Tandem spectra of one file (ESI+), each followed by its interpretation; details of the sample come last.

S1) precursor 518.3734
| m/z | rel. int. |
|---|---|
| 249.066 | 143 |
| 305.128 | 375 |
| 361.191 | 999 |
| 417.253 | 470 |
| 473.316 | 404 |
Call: Formula candidates: C31H53NO3P+ 0.25. Precursor loses C2H7N to 473.316. RT 11.9 min.

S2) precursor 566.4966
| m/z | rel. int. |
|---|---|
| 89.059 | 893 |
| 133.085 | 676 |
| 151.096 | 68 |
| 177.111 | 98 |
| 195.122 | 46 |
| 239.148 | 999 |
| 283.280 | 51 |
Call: Low-mass fragments fit 151.096 C6H15O4+, 133.085 C6H13O3+, 89.059 C4H9O2+. Commonly read as 133.085 (polyethylene glycol unit), 89.059 (polyethylene glycol unit), though other structures fit. RT 11.9 min.

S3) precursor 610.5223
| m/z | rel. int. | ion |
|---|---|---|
| 89.059 | 999 |  |
| 133.085 | 671 |  |
| 177.112 | 181 |  |
| 281.294 | 132 |  |
| 282.278 | 262 | C18H36NO+ |
| 283.174 | 845 | C12H27O7+ |
| 299.302 | 40 |  |
| 309.324 | 84 |  |
| 310.309 | 245 | C20H40NO+ |
| 565.564 | 116 |  |
Call: Best ion formula, uncertain: C33H72NO8+. (p = 0.53). RT 12.0 min.

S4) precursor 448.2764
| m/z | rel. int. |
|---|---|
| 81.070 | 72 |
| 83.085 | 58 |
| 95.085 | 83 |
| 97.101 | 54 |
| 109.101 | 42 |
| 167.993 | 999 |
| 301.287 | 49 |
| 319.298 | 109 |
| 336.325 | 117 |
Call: Low-mass fragments fit 97.101 C7H13+, 95.085 C7H11+, 83.085 C6H11+, 81.070 C6H9+. RT 11.9 min.

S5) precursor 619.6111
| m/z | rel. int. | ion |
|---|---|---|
| 81.070 | 93 | C6H9+ |
| 83.085 | 169 | C6H11+ |
| 93.070 | 47 | C7H9+ |
| 95.085 | 117 | C7H11+ |
| 97.064 | 58 | C6H9O+ |
| 97.101 | 166 | C7H13+ |
| 100.075 | 51 | C5H10NO+ |
| 107.085 | 53 | C8H11+ |
| 109.101 | 81 | C8H13+ |
| 111.080 | 61 | C7H11O+ |
| 111.116 | 89 | C8H15+ |
| 114.091 | 71 | C6H12NO+ |
| 121.101 | 86 | C9H13+ |
| 123.116 | 45 | C9H15+ |
| 125.096 | 46 | C8H13O+ |
| 128.107 | 52 | C7H14NO+ |
| 135.116 | 115 | C10H15+ |
| 149.132 | 91 | C11H17+ |
| 163.148 | 41 | C12H19+ |
| 275.272 | 194 | C20H35+ |
| 293.282 | 249 | C20H37O+ |
| 310.309 | 999 | C20H40NO+ |
Call: Best ion formula, uncertain: C40H79N2O2+. Class: Fatty Acyls. (p = 0.80). RT 11.7 min.

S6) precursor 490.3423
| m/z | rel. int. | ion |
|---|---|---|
| 249.066 | 162 | C13H14O3P+ |
| 305.128 | 380 | C17H22O3P+ loss of C12H27N |
| 361.191 | 999 | C21H30O3P+ loss of C8H19N |
| 417.254 | 519 | C25H38O3P+ loss of C4H11N |
| 473.316 | 408 | C29H46O3P+ loss of NH3 |
Call: Best ion formula, uncertain: C29H49NO3P+. Class: Benzene and substituted derivatives. (p = 0.78). RT 11.9 min.
Possible structures for C29H45O3P [M+NH4]+ (probability): bis(2,4-ditert-butylphenyl) methyl phosphite, COP(Oc1ccc(C(C)(C)C)cc1C(C)(C)C)Oc1ccc(C(C)(C)C)cc1C(C)(C)C, p=0.30; CC(C)(C)c1ccc(OP(C)(=O)Oc2ccc(C(C)(C)C)cc2C(C)(C)C)c(C(C)(C)C)c1, p=0.11; none of these, p=0.59

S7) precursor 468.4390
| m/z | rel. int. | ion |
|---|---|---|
| 81.070 | 208 | C6H9+ |
| 83.085 | 192 | C6H11+ |
| 95.085 | 493 | C7H11+ |
| 97.101 | 206 | C7H13+ |
| 109.101 | 319 | C8H13+ |
| 111.080 | 43 | C7H11O+ |
| 119.085 | 94 | C9H11+ |
| 133.101 | 176 | C10H13+ |
| 137.095 | 78 | C9H13O+ |
| 147.116 | 73 | C11H15+ |
| 149.132 | 65 | C11H17+ |
| 151.148 | 102 | C11H19+ |
| 175.147 | 540 | C13H19+ |
| 193.158 | 439 | C13H21O+ |
| 210.185 | 68 | C13H24NO+ |
| 211.168 | 144 | C13H23O2+ |
| 228.195 | 999 | C13H26NO2+ |
| 229.178 | 77 | C13H25O3+ |
Call: Best ion formula, uncertain: C29H58NO3+. The call may need more than this one scan. (p = 0.83). RT 12.0 min.

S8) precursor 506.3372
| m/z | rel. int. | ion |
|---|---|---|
| 171.014 | 81 |  |
| 174.127 | 205 | C12H16N+ |
| 175.129 | 76 |  |
| 239.149 | 41 |  |
| 265.061 | 320 | C13H14O4P+ |
| 313.315 | 47 |  |
| 321.123 | 525 | C17H22O4P+ loss of C12H27N |
| 377.187 | 999 | C21H30O4P+ loss of C8H19N |
| 420.100 | 40 |  |
| 433.248 | 578 | C25H38O4P+ loss of C4H11N |
| 489.311 | 315 | C29H46O4P+ loss of NH3 |
Call: Best ion formula, uncertain: C29H49NO4P+. (p = 0.76). RT 11.9 min.

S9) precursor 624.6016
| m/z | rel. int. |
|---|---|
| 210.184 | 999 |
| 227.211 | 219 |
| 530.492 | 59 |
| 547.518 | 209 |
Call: Formula candidates: C38H78N3O3+ 0.17. RT 11.7 min.

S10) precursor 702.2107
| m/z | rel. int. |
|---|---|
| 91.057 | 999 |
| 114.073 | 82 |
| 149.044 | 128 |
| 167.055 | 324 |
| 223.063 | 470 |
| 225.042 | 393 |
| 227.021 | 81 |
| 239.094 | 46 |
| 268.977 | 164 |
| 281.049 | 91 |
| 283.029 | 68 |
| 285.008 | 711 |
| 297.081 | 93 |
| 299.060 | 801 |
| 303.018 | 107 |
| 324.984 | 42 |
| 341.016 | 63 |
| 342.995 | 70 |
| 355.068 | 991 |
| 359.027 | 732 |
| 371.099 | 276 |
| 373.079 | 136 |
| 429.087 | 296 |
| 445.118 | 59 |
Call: Likely siloxane background ion. (p = 0.95). RT 11.9 min.

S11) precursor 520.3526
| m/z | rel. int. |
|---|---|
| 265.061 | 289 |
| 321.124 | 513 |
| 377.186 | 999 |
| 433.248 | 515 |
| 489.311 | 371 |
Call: Formula candidates: C30H51NO4P+ 0.39. Precursor loses CH5N to 489.311. RT 11.9 min.

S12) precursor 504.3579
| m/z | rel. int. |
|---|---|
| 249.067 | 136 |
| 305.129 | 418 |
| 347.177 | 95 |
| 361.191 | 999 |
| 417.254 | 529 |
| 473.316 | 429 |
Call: Formula candidates: C30H51NO3P+ 0.21. Precursor loses CH5N to 473.316. RT 11.9 min.

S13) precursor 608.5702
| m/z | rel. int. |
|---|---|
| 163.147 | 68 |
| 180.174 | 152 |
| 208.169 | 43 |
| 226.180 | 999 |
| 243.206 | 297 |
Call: Formula candidates: C37H74N3O3+ 0.67. The first would be C37H73N3O3 as [M+H]+. Under C37H74N3O3+: assigned ions: 243.206 C13H27N2O2+, 226.180 C13H24NO2+, 208.169 C13H22NO+, 180.174 C12H22N+, 163.147 C12H19+. RT 11.7 min.

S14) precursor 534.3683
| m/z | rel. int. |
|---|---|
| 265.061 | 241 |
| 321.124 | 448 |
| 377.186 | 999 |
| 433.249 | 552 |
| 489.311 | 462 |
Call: Formula candidates: C31H53NO4P+ 0.39. Precursor loses C2H7N to 489.311. RT 11.9 min.

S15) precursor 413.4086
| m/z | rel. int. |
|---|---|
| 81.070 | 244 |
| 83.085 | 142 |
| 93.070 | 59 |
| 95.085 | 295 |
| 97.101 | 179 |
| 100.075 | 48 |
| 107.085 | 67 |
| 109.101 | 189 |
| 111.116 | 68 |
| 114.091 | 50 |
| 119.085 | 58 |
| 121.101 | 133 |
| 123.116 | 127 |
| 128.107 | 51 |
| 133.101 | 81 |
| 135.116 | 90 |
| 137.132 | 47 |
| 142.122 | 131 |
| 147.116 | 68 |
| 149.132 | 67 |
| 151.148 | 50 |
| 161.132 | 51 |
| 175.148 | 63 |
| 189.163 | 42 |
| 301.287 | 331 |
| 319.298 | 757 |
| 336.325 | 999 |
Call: Formula candidates: C25H53N2O2+ 0.29. Low-mass fragments fit 161.132 C12H17+, 149.132 C11H17+, 147.116 C11H15+, 142.122 C8H16NO+, 135.116 C10H15+, 133.101 C10H13+, 128.107 C7H14NO+, 123.116 C9H15+, 121.101 C9H13+, 119.085 C9H11+, 114.091 C6H12NO+, 111.116 C8H15+, 109.101 C8H13+, 107.085 C8H11+, 97.101 C7H13+, 95.085 C7H11+, 93.070 C7H9+, 83.085 C6H11+, 81.070 C6H9+. RT 11.8 min.

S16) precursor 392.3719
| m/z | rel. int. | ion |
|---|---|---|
| 85.101 | 187 | C6H13+ |
| 89.059 | 999 |  |
| 107.070 | 71 | C4H11O3+ |
| 133.085 | 325 |  |
| 149.023 | 65 |  |
| 151.096 | 790 | C6H15O4+ |
| 375.345 | 203 | C22H47O4+ loss of NH3 |
Call: Likely 2-[2-(2-hexadecoxyethoxy)ethoxy]ethanol, CCCCCCCCCCCCCCCCOCCOCCOCCO or a close isomer (C22H46O4, [M+NH4]+). Class: Organooxygen compounds. (p = 0.71). RT 11.9 min.
Possible structures for C22H46O4 [M+NH4]+ (probability): 2-[2-(2-hexadecoxyethoxy)ethoxy]ethanol, CCCCCCCCCCCCCCCCOCCOCCOCCO, p=0.71; none of these, p=0.29

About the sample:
Source given for the study: environmental samples
Mass spectrometer: Q Exactive
Extract: solid phase extraction (PPL), methanol
Material: soil dissolved organic matter
Method: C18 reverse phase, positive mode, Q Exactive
Setting: Amazon rain-forest soil
Title: Soil DOM
